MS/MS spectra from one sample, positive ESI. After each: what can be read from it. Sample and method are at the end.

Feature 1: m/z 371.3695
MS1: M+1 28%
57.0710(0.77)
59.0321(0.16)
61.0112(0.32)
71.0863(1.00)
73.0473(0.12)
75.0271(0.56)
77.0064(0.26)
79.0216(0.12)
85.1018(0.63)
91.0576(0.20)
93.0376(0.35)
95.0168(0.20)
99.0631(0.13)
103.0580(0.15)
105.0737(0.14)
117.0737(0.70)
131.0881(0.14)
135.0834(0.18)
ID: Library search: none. Formula: undetermined. Low-mass fragments fit 85.1018 C6H13+, 71.0863 C5H11+. Elutes at 1586 s. Collision energy 30.

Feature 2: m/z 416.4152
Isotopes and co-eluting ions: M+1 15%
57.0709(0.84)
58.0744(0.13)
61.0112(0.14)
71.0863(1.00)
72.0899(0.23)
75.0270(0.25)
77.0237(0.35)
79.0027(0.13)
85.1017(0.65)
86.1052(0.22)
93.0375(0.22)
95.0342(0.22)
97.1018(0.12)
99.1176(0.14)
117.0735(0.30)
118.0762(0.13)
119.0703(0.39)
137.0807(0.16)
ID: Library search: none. Formula: undetermined. Low-mass fragments fit 119.0703 C5H11O3+, 99.1176 C7H15+, 97.1018 C7H13+, 85.1017 C6H13+, 77.0237 C2H5O3+, 71.0863 C5H11+. Elutes at 1581 s. Collision energy 30.

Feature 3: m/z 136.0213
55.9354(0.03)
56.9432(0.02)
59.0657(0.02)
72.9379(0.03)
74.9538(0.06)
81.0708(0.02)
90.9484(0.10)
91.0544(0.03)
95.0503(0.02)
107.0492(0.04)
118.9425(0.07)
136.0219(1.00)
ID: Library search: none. Formula: undetermined. Elutes at 1585 s. Collision energy 30.

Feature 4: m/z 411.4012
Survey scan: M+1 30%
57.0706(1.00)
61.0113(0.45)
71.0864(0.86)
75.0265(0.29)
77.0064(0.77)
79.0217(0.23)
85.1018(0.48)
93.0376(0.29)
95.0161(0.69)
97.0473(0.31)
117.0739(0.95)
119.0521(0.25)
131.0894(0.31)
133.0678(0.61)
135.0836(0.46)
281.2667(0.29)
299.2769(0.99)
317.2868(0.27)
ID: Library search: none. Formula: undetermined. Low-mass fragments fit 85.1018 C6H13+, 57.0706 C4H9+. Elutes at 1583 s. Collision energy 30.

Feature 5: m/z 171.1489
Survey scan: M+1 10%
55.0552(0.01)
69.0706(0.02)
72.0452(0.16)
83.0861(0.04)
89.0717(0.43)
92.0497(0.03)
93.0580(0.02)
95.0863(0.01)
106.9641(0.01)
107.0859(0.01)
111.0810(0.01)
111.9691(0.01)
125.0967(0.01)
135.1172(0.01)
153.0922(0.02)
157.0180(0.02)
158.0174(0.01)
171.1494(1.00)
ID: [M+H]+ of C9H18N2O; best candidate, uncertain: 3-Cyclohexyl-1,1-dimethylurea, CN(C)C(=O)NC1CCCCC1. Confidence 0.64. Elutes at 1584 s. Collision energy 30.
Annotated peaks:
- 171.1494 C9H19N2O+ (precursor)
- 92.0497 C6H6N+ loss of C3H13NO
- 89.0717 C3H9N2O+ loss of C6H10
- 83.0861 C6H11+ loss of C3H8N2O
- 72.0452 C3H6NO+ loss of C6H13N
Structure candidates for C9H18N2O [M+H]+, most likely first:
- 0.64 3-Cyclohexyl-1,1-dimethylurea, CN(C)C(=O)NC1CCCCC1
- 0.36 other

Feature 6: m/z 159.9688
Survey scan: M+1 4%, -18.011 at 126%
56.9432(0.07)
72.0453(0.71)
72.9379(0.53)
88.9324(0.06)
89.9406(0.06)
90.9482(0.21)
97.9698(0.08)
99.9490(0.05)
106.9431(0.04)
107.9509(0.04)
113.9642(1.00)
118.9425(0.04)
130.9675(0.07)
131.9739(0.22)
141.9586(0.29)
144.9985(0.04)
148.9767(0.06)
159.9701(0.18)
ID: Reads as inorganic or metal-containing ion. Confidence 0.80. Elutes at 1587 s. Collision energy 30.

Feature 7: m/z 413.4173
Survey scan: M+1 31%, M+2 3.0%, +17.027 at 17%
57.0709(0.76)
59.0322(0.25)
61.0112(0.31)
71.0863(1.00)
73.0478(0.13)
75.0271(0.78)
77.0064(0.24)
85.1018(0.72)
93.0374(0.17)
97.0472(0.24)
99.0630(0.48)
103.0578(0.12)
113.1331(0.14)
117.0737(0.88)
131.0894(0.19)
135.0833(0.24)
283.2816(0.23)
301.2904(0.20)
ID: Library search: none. Formula: undetermined. Low-mass fragments fit 113.1331 C8H17+, 85.1018 C6H13+, 71.0863 C5H11+. Elutes at 1585 s. Collision energy 30.

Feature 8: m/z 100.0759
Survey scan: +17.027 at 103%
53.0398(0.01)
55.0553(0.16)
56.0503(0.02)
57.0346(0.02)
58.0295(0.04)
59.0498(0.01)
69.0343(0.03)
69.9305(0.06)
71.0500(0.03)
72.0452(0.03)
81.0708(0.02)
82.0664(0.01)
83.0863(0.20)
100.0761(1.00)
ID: Ion formula C5H10NO+; adduct and structure open. This scan alone may not settle the call. Confidence 0.97. Elutes at 1583 s. Collision energy 30.
Annotated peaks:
- 100.0761 C5H10NO+ (precursor)
- 82.0664 C5H8N+ loss of H2O
- 72.0452 C3H6NO+ loss of C2H4
- 71.0500 C4H7O+ loss of CH3N
- 69.0343 C4H5O+ loss of CH5N
- 59.0498 C3H7O+ loss of C2H3N
- 58.0295 C2H4NO+ loss of C3H6
- 57.0346 C3H5O+ loss of C2H5N
- 56.0503 C3H6N+ loss of C2H4O
- 55.0553 C4H7+ loss of CH3NO

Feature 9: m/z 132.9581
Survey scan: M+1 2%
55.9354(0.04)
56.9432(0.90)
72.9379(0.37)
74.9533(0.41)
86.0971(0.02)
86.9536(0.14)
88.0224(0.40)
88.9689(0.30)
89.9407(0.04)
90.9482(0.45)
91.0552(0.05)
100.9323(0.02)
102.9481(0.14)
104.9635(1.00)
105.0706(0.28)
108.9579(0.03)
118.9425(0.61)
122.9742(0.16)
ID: Reads as inorganic or metal-containing ion. Confidence 0.80. Elutes at 1585 s. Collision energy 30.

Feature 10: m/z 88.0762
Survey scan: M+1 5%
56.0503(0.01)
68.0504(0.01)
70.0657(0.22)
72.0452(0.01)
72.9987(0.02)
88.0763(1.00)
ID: Ion formula C4H10NO+; adduct and structure open. Confidence 0.92. Elutes at 1583 s. Collision energy 30.
Annotated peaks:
- 88.0763 C4H10NO+ (precursor)
- 70.0657 C4H8N+ loss of H2O
Structure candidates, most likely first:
- 0.28 Diethanolamine, OCCNCCO as [M+H-H2O]+
- 0.05 1,2-dimethylaziridin-2-ol, CN1CC1(C)O as [M+H]+
- 0.04 2-(1-Aziridinyl)ethanol, OCCN1CC1 as [M+H]+
- 0.63 other

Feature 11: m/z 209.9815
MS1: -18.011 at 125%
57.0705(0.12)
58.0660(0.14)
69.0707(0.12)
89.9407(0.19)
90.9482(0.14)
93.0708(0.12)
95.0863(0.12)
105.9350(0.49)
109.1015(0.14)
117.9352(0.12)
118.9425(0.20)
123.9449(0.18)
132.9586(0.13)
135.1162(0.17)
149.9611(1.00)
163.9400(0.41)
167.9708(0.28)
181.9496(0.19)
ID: Reads as inorganic or metal-containing ion. Confidence 0.80. Elutes at 1583 s. Collision energy 30.

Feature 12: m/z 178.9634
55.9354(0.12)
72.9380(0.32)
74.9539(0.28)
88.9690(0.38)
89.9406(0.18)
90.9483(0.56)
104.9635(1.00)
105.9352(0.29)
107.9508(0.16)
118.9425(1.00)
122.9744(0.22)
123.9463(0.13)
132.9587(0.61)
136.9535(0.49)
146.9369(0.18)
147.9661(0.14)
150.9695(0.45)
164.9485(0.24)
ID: Reads as inorganic or metal-containing ion. Confidence 0.80. Elutes at 1581 s. Collision energy 30.

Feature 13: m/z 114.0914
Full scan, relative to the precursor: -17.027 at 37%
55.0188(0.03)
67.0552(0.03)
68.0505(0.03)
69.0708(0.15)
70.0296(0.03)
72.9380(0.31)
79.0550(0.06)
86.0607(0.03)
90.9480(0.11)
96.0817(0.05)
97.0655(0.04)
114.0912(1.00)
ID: Ion formula C6H12NO+; adduct and structure open. Elutes at 1584 s. Collision energy 30.

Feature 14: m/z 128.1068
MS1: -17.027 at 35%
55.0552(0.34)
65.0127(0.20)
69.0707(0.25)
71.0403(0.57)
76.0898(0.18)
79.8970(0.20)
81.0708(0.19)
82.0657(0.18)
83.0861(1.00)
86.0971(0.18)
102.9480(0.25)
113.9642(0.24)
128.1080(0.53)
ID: Likely formula C7H13NO ([M+H]+, ion C7H14NO+). Confidence 0.84. Elutes at 1583 s. Collision energy 30.
Annotated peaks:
- 128.1080 C7H14NO+ (precursor)
- 86.0971 C5H12N+ loss of C2H2O
- 83.0861 C6H11+ loss of CH3NO
- 82.0657 C5H8N+ loss of C2H6O
- 81.0708 C6H9+ loss of CH5NO
- 69.0707 C5H9+ loss of C2H5NO
- 55.0552 C4H7+ loss of C3H7NO
Structure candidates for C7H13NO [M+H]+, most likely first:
- 0.36 Cyclohexanecarboxamide, NC(=O)C1CCCCC1
- 0.11 N-Cyclohexylformamide, O=CNC1CCCCC1
- 0.06 3,4-dimethylpent-2-enamide, CC(=CC(N)=O)C(C)C
- 0.47 other

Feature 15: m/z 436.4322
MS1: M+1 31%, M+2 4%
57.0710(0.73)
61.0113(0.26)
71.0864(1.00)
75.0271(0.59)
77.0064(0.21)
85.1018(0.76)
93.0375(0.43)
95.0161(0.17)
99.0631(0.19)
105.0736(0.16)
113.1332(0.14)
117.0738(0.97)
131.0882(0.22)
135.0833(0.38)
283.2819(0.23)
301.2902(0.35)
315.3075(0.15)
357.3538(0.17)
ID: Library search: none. Formula: undetermined. Low-mass fragments fit 113.1332 C8H17+, 85.1018 C6H13+. Elutes at 1586 s. Collision energy 30.

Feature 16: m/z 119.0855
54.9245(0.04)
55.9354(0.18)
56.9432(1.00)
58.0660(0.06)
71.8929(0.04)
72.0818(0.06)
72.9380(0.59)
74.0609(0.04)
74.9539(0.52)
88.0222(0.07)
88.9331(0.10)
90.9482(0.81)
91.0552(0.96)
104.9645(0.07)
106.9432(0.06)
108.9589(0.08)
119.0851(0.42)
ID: Ion formula C9H11+; adduct and structure open. May be an in-source fragment. Much of the strong signal is not assigned to this ion. The spectrum may be mixed. Elutes at 1587 s. Collision energy 30.

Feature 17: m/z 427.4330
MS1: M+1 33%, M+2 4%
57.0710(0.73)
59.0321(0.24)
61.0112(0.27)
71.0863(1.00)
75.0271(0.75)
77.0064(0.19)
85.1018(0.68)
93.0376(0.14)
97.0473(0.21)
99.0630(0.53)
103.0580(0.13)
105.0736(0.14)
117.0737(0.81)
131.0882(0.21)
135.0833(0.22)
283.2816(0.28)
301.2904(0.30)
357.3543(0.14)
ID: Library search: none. Formula: undetermined. Low-mass fragments fit 85.1018 C6H13+, 71.0863 C5H11+. Elutes at 1585 s. Collision energy 30.

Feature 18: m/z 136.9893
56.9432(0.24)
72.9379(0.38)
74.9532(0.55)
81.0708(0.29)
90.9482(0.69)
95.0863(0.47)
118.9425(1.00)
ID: Reads as inorganic or metal-containing ion. Confidence 0.80. Elutes at 1580 s. Collision energy 30.

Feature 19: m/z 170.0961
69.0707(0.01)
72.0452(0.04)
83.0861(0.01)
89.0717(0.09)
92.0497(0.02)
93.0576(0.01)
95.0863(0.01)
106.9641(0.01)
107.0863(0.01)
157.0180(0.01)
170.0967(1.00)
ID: Ion formula C12H12N+; adduct and structure open. Elutes at 1588 s. Collision energy 30.

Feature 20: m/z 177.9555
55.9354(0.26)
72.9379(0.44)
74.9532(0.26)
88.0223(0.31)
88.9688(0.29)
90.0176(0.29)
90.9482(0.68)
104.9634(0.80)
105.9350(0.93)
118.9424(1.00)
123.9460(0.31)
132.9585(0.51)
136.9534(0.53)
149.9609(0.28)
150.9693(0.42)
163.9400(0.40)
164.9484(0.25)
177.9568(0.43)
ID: Reads as inorganic or metal-containing ion. Confidence 0.80. Elutes at 1583 s. Collision energy 30.

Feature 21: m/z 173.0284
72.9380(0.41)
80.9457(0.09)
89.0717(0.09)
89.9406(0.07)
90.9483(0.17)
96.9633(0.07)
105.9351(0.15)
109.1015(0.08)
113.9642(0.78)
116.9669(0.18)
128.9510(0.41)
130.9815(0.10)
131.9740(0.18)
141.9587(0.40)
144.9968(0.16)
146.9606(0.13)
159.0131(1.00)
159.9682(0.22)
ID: Reads as inorganic or metal-containing ion. Confidence 0.80. Elutes at 1583 s. Collision energy 30.

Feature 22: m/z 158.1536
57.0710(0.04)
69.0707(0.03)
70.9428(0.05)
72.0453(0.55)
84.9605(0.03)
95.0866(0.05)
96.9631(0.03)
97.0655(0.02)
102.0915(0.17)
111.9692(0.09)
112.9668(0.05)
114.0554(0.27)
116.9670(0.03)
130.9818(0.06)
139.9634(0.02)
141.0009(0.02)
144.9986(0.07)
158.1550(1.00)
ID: Likely formula C9H19NO ([M+H]+, ion C9H20NO+). Confidence 0.88. Elutes at 1585 s. Collision energy 30.
Annotated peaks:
- 158.1550 C9H20NO+ (precursor)
- 102.0915 C5H12NO+ loss of C4H8
- 95.0866 C7H11+ loss of C2H9NO
- 72.0453 C3H6NO+ loss of C6H14
- 69.0707 C5H9+ loss of C4H11NO
- 57.0710 C4H9+ loss of C5H11NO

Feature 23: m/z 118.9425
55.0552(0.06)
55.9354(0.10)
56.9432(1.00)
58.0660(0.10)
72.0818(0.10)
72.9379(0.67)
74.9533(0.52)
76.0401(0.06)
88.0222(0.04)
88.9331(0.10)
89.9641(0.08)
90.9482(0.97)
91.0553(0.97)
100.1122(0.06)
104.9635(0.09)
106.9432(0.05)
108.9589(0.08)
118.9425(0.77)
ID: Reads as iron adduct ion (FeCH3O3+). Confidence 0.97. Elutes at 1584 s. Collision energy 30.

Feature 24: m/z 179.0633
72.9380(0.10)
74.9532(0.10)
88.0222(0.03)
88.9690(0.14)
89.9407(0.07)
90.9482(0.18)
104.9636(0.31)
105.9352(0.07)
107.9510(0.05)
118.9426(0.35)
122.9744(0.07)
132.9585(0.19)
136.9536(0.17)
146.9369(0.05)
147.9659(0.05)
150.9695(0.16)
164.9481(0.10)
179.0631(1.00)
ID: Reads as inorganic or metal-containing ion. Confidence 0.80. Elutes at 1586 s. Collision energy 30.

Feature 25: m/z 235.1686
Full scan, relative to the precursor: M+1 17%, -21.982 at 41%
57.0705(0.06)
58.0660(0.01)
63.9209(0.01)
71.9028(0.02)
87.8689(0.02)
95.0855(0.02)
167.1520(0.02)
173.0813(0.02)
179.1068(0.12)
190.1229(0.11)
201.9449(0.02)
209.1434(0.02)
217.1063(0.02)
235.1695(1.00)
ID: Ion formula C15H23O2+; adduct and structure open. Elutes at 1584 s. Collision energy 30.

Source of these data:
Species: Homo sapiens
Instrument: Agilent 6545 QTOF
Preparation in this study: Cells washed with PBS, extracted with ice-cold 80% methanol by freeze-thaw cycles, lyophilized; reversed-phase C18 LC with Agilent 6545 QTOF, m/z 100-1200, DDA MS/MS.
Sample: genotype: control (empty vector); extract: 80% methanol; material: breast cancer cells; strain: MDA-MB-231; chromatography: Reversed phase; Agilent InfityLab Poroshell 120 SB-C18 (100 x 2.1mm, 2.7um)
Dataset: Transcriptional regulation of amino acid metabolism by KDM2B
